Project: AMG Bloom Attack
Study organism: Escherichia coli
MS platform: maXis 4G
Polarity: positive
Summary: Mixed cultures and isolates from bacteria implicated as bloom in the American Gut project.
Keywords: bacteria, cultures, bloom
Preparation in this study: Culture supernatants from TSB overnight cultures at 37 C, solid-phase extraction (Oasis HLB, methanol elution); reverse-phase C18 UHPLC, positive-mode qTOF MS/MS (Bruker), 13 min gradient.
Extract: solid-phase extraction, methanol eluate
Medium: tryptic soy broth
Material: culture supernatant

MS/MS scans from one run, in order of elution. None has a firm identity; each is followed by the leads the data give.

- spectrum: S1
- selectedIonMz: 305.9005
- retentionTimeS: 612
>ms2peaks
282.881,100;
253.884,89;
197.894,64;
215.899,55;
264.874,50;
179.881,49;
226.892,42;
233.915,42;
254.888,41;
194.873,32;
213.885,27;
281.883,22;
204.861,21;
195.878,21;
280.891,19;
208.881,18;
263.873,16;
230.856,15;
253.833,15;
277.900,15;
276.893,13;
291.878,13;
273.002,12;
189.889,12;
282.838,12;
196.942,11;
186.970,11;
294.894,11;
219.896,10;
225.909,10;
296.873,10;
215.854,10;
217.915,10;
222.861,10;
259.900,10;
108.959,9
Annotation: Likely inorganic or metal-containing ion. A better scan would help confirm this.

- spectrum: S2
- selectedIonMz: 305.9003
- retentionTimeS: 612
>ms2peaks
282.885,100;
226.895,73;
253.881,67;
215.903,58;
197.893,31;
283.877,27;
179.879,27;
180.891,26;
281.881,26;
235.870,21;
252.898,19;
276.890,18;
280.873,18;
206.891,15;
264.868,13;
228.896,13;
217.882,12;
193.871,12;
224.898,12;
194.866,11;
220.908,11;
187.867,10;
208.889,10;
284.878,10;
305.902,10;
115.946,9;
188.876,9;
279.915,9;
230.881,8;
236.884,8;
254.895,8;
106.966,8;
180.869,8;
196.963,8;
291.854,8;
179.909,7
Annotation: Likely inorganic or metal-containing ion. A better scan would help confirm this.

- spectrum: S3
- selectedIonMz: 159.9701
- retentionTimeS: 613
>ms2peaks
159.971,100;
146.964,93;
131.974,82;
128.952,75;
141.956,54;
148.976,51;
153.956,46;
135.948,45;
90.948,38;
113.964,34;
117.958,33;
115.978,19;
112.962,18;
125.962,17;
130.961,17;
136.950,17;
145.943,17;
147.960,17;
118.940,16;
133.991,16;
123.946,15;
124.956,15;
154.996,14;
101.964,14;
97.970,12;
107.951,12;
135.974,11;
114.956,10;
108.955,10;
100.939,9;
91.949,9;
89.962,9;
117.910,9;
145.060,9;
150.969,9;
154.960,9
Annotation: Likely inorganic or metal-containing ion.

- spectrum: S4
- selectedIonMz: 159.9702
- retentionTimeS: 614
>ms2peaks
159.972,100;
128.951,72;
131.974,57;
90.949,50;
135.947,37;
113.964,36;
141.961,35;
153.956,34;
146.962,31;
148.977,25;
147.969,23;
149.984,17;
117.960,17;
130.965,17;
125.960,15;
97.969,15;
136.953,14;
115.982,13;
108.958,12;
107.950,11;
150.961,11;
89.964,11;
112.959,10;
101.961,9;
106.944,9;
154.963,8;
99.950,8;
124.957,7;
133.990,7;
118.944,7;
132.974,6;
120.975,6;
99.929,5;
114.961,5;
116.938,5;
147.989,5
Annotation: Likely inorganic or metal-containing ion.

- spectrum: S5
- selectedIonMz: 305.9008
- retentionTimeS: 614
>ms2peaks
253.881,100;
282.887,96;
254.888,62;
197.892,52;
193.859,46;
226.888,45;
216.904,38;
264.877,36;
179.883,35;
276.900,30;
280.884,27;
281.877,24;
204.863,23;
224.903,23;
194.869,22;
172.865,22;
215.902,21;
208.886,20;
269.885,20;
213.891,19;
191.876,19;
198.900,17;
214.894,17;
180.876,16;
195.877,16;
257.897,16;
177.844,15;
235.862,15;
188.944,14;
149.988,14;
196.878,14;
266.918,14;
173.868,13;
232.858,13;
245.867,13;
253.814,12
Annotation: Likely inorganic or metal-containing ion. A better scan would help confirm this.

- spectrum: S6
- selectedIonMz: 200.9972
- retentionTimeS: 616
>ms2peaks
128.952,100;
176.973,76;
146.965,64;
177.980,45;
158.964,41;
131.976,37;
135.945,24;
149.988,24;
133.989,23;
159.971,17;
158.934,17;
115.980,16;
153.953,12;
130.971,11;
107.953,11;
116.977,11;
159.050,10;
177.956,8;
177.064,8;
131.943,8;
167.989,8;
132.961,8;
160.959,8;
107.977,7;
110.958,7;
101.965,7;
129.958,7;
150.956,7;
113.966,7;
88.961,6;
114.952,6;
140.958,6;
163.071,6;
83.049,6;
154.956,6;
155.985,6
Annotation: Likely inorganic or metal-containing ion.

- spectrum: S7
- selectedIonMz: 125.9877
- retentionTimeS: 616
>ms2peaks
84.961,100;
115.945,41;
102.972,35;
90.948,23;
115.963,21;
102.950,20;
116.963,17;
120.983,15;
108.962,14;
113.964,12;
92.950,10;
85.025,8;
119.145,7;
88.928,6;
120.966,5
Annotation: Likely inorganic or metal-containing ion. A better scan would help confirm this.

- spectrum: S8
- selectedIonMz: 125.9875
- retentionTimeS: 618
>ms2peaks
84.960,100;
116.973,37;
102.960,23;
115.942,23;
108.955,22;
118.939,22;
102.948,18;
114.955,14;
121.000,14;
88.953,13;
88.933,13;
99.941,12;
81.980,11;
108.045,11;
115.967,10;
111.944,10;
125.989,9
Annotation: Likely inorganic or metal-containing ion. A better scan would help confirm this.

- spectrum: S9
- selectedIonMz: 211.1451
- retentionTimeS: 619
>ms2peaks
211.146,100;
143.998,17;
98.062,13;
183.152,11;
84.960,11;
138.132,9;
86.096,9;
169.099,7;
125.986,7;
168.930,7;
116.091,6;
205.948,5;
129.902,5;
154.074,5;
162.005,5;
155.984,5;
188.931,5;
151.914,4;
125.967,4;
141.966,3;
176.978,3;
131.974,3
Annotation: Neutral losses: C3H6 to 169.099. Fragments with one fitting formula: 86.096 C5H12N+.

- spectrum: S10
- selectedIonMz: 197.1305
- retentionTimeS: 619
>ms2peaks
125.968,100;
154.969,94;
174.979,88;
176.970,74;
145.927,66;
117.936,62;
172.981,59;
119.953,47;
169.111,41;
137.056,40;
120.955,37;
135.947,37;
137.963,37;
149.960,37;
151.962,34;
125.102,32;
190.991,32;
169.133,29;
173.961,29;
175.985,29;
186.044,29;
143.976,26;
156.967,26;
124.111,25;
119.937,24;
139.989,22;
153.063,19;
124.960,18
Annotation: Tentative composition C10H17N2O2+. A better scan would help confirm this. Some main peaks are unassigned, so the spectrum may be mixed.

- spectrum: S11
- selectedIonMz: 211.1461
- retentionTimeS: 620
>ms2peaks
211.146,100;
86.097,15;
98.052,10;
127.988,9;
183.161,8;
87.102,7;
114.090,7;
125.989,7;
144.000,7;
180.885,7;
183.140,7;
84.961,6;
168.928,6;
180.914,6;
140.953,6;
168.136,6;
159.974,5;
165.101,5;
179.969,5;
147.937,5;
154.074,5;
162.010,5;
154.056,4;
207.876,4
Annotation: Tentative composition C11H19N2O2+. A better scan would help confirm this.

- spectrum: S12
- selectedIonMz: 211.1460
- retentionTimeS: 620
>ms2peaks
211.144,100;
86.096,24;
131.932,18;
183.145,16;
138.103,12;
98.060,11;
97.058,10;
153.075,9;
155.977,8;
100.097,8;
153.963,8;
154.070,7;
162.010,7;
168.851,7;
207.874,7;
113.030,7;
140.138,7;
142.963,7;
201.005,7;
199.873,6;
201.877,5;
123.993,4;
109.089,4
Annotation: Ion formula C11H19N2O2+; adduct and structure open. A better scan would help confirm this.

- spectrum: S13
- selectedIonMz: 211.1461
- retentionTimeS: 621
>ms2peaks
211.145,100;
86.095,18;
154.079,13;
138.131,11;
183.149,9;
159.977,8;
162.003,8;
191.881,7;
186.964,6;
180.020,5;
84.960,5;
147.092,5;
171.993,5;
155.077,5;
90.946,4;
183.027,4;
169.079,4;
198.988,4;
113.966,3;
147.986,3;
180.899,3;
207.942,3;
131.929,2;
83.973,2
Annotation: Ion formula C11H19N2O2+; adduct and structure open. A better scan would help confirm this.

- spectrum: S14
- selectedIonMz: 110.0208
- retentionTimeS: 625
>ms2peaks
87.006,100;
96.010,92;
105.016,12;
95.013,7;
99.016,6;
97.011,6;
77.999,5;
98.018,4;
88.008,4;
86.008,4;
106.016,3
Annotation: Probably not a sample metabolite as such: magnesium adduct ion, MgC2H4N3O+. A better scan would help confirm this.

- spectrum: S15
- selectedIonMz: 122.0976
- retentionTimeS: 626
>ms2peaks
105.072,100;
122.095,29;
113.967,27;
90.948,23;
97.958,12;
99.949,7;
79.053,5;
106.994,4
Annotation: Ion formula C8H12N+; adduct and structure open. A better scan would help confirm this.

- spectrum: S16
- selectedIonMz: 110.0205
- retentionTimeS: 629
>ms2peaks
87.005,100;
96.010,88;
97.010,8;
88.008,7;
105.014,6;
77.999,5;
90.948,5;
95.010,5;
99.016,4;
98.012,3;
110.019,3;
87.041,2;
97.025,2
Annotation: Probably not a sample metabolite as such: magnesium adduct ion, MgC2H4N3O+. A better scan would help confirm this.
